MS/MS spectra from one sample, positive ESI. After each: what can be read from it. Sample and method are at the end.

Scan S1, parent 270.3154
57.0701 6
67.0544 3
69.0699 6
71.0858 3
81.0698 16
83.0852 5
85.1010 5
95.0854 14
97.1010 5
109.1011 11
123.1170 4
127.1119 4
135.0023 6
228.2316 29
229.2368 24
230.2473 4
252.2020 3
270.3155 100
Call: The ion is C18H40N+. This scan alone may not settle the call. Observed at 7.0 min.

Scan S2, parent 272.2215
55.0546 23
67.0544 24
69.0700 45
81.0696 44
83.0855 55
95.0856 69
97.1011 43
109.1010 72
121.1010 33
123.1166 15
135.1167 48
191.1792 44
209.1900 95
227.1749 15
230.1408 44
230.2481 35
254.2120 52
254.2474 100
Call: Neutral losses: H2O to 254.2120. Small ions: 123.1166 C9H15+, 109.1010 C8H13+, 97.1011 C7H13+, 95.0856 C7H11+, 83.0855 C6H11+, 81.0696 C6H9+, 69.0700 C5H9+, 67.0544 C5H7+, 55.0546 C4H7+. No formula scored well. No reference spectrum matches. Observed at 9.0 min.

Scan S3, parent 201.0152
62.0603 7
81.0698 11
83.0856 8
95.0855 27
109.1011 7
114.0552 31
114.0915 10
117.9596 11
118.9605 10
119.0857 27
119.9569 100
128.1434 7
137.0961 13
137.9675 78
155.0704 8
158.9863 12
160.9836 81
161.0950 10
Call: No formula scored well. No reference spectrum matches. Observed at 8.1 min.

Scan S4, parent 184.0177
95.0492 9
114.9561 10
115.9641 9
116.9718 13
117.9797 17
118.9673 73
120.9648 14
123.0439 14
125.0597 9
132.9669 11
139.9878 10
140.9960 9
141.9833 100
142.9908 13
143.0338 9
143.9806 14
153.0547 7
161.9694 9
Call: Reads as inorganic or metal-containing ion. Estimated probability 0.80. Observed at 7.7 min.

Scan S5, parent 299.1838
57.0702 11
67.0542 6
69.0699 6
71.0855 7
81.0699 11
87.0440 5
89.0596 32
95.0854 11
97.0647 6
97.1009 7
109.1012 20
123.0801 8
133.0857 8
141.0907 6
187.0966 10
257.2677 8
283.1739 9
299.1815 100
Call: Small ions: 141.0907 C8H13O2+, 133.0857 C6H13O3+, 123.0801 C8H11O+, 109.1012 C8H13+, 97.1009 C7H13+, 97.0647 C6H9O+, 95.0854 C7H11+, 89.0596 C4H9O2+, 87.0440 C4H7O2+, 81.0699 C6H9+, 71.0855 C5H11+, 69.0699 C5H9+, 67.0542 C5H7+, 57.0702 C4H9+. Commonly read as 133.0857 (polyethylene glycol unit), 89.0596 (polyethylene glycol unit), though other structures fit. No formula scored well. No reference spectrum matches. Observed at 6.8 min.

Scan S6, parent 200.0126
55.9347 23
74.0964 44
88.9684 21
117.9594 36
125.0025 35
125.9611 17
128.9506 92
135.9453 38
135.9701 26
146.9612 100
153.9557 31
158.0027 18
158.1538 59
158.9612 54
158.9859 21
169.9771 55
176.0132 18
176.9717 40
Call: Neutral losses: C2H2O to 158.0027. No formula scored well. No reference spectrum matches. Observed at 6.5 min.

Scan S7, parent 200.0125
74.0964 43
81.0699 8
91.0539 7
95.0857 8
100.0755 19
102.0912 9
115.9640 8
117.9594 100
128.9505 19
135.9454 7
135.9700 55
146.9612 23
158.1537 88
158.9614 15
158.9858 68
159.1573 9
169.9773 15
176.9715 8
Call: Small ions: 91.0539 C7H7+. No formula scored well. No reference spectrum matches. Observed at 8.7 min.

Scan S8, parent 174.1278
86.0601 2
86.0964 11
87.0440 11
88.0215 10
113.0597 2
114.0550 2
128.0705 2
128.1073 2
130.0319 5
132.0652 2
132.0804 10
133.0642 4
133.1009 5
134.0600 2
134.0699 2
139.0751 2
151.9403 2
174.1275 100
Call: Ion formula probably C12H16N+. This scan alone may not settle the call. Observed at 7.3 min.

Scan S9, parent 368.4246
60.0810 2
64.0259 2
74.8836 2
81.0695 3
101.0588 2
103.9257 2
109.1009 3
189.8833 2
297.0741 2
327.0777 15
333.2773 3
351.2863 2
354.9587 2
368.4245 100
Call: Ion formula probably C25H54N+. This scan alone may not settle the call. Observed at 6.4 min.

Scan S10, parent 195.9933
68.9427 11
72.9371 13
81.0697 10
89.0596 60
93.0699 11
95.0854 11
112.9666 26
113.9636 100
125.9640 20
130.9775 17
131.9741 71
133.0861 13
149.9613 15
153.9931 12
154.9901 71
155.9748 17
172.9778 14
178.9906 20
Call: No formula scored well. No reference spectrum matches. Observed at 8.5 min.

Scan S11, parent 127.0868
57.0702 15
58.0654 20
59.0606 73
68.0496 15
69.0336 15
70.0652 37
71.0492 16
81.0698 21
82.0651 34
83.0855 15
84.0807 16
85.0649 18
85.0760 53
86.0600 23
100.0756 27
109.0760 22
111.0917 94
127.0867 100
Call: C6H11N2O+; most likely C6H10N2O as [M+H]+. No structure assigned. Estimated probability 0.80. Observed at 9.0 min.
Annotated peaks: 127.0867: C6H11N2O+ (precursor); 109.0760: C6H9N2+ (loss of H2O); 100.0756: C5H10NO+ (loss of HCN); 86.0600: C4H8NO+ (loss of C2H3N); 85.0760: C4H9N2+ (loss of C2H2O); 85.0649: C5H9O+ (loss of CH2N2); 84.0807: C5H10N+ (loss of HNCO); 82.0651: C5H8N+ (loss of CH3NO); 71.0492: C4H7O+ (loss of C2H4N2); 70.0652: C4H8N+ (loss of C2H3NO); 69.0336: C4H5O+ (loss of C2H6N2); 68.0496: C4H6N+ (loss of C2H5NO); 59.0606: C2H7N2+ (loss of C4H4O); 58.0654: C3H8N+ (loss of C3H3NO); 57.0702: C4H9+ (loss of C2H2N2O)

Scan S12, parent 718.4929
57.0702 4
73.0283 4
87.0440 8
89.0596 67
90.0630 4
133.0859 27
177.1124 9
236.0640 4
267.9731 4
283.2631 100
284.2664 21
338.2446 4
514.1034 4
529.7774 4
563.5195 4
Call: Small ions: 133.0859 C6H13O3+, 89.0596 C4H9O2+, 87.0440 C4H7O2+. Commonly read as 133.0859 (polyethylene glycol unit), 89.0596 (polyethylene glycol unit), though other structures fit. No formula scored well. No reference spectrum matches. Observed at 7.9 min.

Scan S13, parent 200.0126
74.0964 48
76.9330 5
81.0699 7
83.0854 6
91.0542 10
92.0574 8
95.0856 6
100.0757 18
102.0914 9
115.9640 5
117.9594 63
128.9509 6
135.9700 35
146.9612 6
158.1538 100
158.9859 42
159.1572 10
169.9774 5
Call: Small ions: 91.0542 C7H7+. No formula scored well. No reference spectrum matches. Observed at 9.0 min.

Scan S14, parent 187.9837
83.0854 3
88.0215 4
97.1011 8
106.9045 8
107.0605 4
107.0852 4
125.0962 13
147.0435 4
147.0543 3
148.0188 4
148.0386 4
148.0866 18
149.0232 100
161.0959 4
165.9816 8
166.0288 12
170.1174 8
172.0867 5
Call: No formula scored well. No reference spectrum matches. Observed at 7.0 min.

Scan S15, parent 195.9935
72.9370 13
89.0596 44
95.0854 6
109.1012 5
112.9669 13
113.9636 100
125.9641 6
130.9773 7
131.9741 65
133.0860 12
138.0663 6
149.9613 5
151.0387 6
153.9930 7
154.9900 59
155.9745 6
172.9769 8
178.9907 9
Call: Reads as inorganic or metal-containing ion. This scan alone may not settle the call. Estimated probability 0.78. Observed at 7.3 min.

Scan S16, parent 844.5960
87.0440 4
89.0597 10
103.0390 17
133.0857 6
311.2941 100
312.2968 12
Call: [M+NH4]+ of C42H82O15; a weak lead is CCCCCCCCCCCCCCCCCC(=O)OCCOCCOCCOCCOCCOCCOCCOCCOCCOCCOCCOCC(=O)O or something close to it. Class: Carboxylic acids and derivatives. Estimated probability 0.69. Observed at 8.8 min.
Annotated peaks: 311.2941: C20H39O2+; 133.0857: C6H13O3+; 103.0390: C4H7O3+; 89.0597: C4H9O2+; 87.0440: C4H7O2+
Chance of each structure for C42H82O15 [M+NH4]+: 0.69 CCCCCCCCCCCCCCCCCC(=O)OCCOCCOCCOCCOCCOCCOCCOCCOCCOCCOCCOCC(=O)O; 0.31 other

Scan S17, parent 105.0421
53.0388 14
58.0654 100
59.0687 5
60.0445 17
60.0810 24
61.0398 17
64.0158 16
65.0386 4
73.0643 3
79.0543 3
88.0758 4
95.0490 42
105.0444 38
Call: Small ions: 60.0445 C2H6NO+, 53.0388 C4H5+. No formula scored well. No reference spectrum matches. Observed at 8.0 min.

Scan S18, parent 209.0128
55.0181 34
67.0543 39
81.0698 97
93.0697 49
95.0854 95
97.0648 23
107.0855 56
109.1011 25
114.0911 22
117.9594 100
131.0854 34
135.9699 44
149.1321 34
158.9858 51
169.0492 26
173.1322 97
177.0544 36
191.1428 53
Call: Small ions: 67.0543 C5H7+, 55.0181 C3H3O+. No formula scored well. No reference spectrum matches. Observed at 8.4 min.

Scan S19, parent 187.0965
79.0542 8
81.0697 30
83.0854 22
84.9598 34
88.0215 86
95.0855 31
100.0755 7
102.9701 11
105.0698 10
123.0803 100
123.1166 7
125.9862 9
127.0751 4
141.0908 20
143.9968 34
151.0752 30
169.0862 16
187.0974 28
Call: C9H15O4+; most likely C9H14O4 as [M+H]+. No structure assigned. Estimated probability 0.89. Observed at 5.7 min.
Annotated peaks: 187.0974: C9H15O4+ (precursor); 169.0862: C9H13O3+ (loss of H2O); 151.0752: C9H11O2+ (loss of 2 H2O); 141.0908: C8H13O2+ (loss of CH2O2); 127.0751: C7H11O2+ (loss of C2H4O2); 123.0803: C8H11O+ (loss of CH2O2 + H2O); 105.0698: C8H9+ (loss of CH6O4); 95.0855: C7H11+ (loss of C2H4O4); 83.0854: C6H11+; 81.0697: C6H9+; 79.0542: C6H7+

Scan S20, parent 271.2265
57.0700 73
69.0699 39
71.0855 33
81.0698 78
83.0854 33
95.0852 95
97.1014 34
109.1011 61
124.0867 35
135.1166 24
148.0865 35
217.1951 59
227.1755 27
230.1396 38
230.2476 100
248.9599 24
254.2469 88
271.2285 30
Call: The ion is C16H31O3+. Estimated probability 0.98. Observed at 8.1 min.
Annotated peaks: 271.2285: C16H31O3+ (precursor); 217.1951: C16H25+ (loss of 3 H2O); 135.1166: C10H15+; 109.1011: C8H13+; 97.1014: C7H13+; 95.0852: C7H11+; 83.0854: C6H11+; 81.0698: C6H9+; 71.0855: C5H11+; 69.0699: C5H9+; 57.0700: C4H9+

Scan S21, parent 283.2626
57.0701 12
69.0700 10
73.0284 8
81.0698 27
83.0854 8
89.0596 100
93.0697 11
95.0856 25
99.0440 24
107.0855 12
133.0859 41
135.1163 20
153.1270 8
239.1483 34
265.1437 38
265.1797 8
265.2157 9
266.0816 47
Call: C18H35O2+; most likely C18H34O2 as [M+H]+. No structure assigned. Estimated probability 0.86. Observed at 5.5 min.
Annotated peaks: 153.1270: C10H17O+; 135.1163: C10H15+; 107.0855: C8H11+; 99.0440: C5H7O2+; 95.0856: C7H11+; 93.0697: C7H9+; 83.0854: C6H11+; 81.0698: C6H9+; 73.0284: C3H5O2+; 69.0700: C5H9+; 57.0701: C4H9+

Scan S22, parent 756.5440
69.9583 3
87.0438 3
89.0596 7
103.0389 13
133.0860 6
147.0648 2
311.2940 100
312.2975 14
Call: Likely CCCCCCCCCCCCCCCCCC(=O)OCCOCCOCCOCCOCCOCCOCCOCCOCCOCC(=O)O or a close isomer (C38H74O13, [M+NH4]+). Class: Carboxylic acids and derivatives. Estimated probability 0.74. Observed at 8.9 min.
Annotated peaks: 311.2940: C20H39O2+; 133.0860: C6H13O3+; 103.0389: C4H7O3+; 89.0596: C4H9O2+
Chance of each structure for C38H74O13 [M+NH4]+: 0.74 CCCCCCCCCCCCCCCCCC(=O)OCCOCCOCCOCCOCCOCCOCCOCCOCCOCC(=O)O; 0.26 other

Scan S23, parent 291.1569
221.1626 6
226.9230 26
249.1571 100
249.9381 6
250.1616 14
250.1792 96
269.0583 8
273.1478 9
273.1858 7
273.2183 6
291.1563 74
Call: The ion is C15H24NaO4+. This ion alone may not settle the call. Some main peaks are unassigned, so the spectrum may be mixed. Observed at 5.8 min.

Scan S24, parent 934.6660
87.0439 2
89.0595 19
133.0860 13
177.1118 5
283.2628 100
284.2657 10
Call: Likely CCCCCCCCCCCCCCCC(=O)OCCOCCOCCOCCOCCOCCOCCOCCOCCOCCOCCOCCOCCOCCOCCO or a close isomer (C46H92O17, [M+NH4]+). Class: Fatty Acyls. Estimated probability 0.71. Observed at 8.2 min.
Annotated peaks: 283.2628: C18H35O2+; 177.1118: C8H17O4+; 133.0860: C6H13O3+; 89.0595: C4H9O2+
Chance of each structure for C46H92O17 [M+NH4]+: 0.71 CCCCCCCCCCCCCCCC(=O)OCCOCCOCCOCCOCCOCCOCCOCCOCCOCCOCCOCCOCCOCCOCCO; 0.29 other

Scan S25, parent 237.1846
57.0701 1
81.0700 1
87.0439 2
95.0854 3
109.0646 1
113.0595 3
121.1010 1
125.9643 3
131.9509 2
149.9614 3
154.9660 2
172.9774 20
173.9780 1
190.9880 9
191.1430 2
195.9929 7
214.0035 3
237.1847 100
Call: C15H25O2+; most likely C15H24O2 as [M+H]+. No structure assigned. Observed at 6.7 min.

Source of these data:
Mass spectrometer: Q Exactive
Method: C18 positive ESI Q Exactive Plus
Run type: blank
Data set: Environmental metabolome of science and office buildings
